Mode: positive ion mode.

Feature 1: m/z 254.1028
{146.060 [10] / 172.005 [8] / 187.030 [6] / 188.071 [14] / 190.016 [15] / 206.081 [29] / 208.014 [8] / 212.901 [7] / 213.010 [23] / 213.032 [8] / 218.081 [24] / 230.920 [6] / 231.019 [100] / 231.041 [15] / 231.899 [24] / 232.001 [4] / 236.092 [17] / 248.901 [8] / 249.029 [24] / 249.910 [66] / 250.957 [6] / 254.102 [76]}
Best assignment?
Losses from the precursor: H2O to 236.092, 2 H2O to 218.081. Fragments with one fitting formula: 146.060 C9H8NO+. Collision energy 10.

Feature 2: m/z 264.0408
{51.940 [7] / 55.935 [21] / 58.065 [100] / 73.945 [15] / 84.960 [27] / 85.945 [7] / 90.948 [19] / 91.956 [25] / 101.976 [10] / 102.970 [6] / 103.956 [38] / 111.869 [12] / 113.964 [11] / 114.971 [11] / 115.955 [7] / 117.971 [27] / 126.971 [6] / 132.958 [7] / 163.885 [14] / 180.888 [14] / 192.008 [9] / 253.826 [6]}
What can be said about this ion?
Reads as inorganic or metal-containing ion. (p = 0.65). Collision energy 50.

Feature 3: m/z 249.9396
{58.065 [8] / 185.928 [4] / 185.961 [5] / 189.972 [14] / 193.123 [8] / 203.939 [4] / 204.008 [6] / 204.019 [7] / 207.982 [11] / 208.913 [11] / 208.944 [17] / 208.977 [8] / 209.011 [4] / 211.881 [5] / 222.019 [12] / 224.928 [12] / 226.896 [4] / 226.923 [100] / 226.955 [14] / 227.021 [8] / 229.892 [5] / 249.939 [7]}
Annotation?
Reads as inorganic or metal-containing ion. (p = 0.80). Collision energy 20.

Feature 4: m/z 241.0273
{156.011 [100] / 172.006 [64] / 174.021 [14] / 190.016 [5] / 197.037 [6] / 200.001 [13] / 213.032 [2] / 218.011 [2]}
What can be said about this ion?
Reads as iron adduct ion (FeC8H13N2O3+). (p = 0.56). Collision energy 30.

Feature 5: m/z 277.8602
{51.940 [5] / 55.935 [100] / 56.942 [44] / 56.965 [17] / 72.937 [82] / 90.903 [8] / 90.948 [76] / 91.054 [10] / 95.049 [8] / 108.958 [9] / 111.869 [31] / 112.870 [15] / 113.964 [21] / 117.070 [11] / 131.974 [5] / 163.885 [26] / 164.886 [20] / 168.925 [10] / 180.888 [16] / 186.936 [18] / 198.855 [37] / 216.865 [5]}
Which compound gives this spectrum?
Reads as inorganic or metal-containing ion. (p = 0.80). Collision energy 80.

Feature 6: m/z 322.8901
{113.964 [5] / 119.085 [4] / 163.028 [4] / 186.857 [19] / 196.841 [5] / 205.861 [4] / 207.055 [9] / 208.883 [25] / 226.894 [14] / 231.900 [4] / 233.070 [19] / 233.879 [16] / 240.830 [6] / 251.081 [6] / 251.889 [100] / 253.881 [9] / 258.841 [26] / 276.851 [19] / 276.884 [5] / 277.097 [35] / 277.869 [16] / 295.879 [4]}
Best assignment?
Reads as inorganic or metal-containing ion. (p = 0.80). Collision energy 30.

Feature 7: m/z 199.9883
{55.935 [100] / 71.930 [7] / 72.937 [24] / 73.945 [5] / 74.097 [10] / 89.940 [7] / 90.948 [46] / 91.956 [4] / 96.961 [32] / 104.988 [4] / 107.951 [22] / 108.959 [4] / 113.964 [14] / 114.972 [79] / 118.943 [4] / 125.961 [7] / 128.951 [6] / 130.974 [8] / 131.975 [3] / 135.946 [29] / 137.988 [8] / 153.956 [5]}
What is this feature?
Reads as inorganic or metal-containing ion. (p = 0.80). Collision energy 40.

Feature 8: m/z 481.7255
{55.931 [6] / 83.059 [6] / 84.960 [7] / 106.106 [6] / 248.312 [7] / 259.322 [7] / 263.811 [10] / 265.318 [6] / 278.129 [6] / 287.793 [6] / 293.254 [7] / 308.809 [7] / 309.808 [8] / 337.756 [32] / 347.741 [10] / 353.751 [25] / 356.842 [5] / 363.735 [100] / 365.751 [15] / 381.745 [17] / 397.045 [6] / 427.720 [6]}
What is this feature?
Reads as inorganic or metal-containing ion. (p = 0.80). Collision energy 40.

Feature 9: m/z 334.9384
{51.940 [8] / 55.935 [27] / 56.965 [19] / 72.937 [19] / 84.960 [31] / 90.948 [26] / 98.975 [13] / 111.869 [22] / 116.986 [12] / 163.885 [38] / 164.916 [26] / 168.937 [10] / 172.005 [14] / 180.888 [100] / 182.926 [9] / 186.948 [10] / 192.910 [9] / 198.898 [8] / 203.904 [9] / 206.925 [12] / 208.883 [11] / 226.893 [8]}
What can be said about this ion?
Reads as inorganic or metal-containing ion. (p = 0.65). Collision energy 80.

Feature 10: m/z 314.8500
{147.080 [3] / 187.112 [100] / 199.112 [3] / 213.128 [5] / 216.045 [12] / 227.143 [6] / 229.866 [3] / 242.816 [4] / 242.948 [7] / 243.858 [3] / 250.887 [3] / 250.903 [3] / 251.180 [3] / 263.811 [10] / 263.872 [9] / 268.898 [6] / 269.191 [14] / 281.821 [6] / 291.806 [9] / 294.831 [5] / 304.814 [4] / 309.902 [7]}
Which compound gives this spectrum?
Reads as inorganic or metal-containing ion. (p = 0.80). Collision energy 25.

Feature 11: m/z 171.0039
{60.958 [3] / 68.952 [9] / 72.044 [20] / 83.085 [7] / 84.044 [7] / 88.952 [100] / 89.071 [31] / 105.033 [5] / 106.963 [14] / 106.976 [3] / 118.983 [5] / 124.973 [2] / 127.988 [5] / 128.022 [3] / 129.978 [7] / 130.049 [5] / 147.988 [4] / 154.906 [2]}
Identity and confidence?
Unknown. Collision energy 15.

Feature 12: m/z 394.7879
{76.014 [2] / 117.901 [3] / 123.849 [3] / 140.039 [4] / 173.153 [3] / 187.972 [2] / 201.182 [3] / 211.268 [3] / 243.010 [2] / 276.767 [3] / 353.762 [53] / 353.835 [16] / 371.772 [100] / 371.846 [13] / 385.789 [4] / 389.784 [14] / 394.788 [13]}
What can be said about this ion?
Reads as inorganic or metal-containing ion. (p = 0.80). Collision energy 15.

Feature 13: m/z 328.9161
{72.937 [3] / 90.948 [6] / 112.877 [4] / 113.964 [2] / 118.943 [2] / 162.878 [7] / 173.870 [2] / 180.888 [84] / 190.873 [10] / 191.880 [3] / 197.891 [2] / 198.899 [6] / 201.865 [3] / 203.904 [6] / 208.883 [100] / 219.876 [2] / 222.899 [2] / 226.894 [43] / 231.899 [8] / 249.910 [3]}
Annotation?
Reads as inorganic or metal-containing ion. (p = 0.80). Collision energy 60.

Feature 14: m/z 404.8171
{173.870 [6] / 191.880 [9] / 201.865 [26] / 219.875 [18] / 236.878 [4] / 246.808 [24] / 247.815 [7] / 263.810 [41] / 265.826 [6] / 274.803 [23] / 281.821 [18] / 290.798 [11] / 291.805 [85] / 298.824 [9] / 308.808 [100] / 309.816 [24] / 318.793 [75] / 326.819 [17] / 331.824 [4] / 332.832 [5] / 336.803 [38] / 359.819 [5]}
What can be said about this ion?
Reads as inorganic or metal-containing ion. (p = 0.80). Collision energy 40.

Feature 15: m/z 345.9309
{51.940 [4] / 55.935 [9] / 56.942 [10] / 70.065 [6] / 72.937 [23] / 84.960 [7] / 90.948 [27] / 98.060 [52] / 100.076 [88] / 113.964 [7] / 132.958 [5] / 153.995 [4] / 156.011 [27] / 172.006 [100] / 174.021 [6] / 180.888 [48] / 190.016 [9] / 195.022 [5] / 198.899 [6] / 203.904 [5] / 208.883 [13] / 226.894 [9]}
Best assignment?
Fragments with one fitting formula: 100.076 C5H10NO+, 98.060 C5H8NO+, 70.065 C4H8N+. Collision energy 80.

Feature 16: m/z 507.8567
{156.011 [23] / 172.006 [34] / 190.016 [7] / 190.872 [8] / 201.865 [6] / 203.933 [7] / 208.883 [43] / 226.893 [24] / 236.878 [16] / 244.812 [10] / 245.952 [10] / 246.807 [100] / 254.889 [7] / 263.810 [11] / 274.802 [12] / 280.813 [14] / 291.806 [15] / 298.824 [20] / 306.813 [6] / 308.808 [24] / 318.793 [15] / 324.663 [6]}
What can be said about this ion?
Reads as inorganic or metal-containing ion. (p = 0.65). Collision energy 60.

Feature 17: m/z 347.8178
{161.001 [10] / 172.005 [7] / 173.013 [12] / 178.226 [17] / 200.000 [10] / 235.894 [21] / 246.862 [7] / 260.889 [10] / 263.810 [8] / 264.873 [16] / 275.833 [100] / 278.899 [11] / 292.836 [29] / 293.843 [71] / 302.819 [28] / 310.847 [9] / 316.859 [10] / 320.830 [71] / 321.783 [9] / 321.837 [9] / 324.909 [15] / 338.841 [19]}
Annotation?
Reads as inorganic or metal-containing ion. (p = 0.80). Collision energy 25.

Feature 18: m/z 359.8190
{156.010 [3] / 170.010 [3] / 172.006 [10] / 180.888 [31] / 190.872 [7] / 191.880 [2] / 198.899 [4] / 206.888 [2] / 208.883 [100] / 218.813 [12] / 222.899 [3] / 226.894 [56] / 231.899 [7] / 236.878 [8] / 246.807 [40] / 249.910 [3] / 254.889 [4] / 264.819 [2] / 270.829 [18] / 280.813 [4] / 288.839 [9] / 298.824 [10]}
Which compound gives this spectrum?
Reads as inorganic or metal-containing ion. (p = 0.80). Collision energy 60.

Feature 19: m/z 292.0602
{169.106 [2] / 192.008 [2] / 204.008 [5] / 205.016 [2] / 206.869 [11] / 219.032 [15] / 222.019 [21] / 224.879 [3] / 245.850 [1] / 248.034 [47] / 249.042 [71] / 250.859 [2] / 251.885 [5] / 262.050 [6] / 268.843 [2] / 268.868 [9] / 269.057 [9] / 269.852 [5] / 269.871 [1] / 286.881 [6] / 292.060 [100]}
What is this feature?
Tentative formulas, best first: C9H14N3O6S+, score 0.50; C17H10NO4+, score 0.10. Collision energy 20.

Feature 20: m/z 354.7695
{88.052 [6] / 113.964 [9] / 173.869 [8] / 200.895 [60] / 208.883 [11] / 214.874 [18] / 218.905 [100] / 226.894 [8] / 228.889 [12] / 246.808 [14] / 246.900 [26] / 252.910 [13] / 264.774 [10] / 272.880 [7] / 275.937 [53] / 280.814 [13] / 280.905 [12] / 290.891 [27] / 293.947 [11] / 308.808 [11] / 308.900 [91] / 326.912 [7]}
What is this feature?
Reads as inorganic or metal-containing ion. (p = 0.65). Collision energy 40.

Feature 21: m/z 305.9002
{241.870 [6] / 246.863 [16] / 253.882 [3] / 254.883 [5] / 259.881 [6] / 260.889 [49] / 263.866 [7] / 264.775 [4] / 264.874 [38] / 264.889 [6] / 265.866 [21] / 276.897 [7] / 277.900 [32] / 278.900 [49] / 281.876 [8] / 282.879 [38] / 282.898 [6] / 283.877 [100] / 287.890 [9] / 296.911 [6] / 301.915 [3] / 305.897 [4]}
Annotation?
Reads as inorganic or metal-containing ion. (p = 0.65). Collision energy 10.

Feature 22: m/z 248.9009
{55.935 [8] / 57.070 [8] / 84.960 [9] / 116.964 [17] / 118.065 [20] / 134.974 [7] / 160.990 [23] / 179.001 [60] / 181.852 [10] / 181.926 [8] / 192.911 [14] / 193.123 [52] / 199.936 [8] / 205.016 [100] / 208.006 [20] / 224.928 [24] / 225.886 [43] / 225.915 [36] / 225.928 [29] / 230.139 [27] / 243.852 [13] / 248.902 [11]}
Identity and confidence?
Unknown. Collision energy 25.

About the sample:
Species named by the depositors: Homo sapiens
Data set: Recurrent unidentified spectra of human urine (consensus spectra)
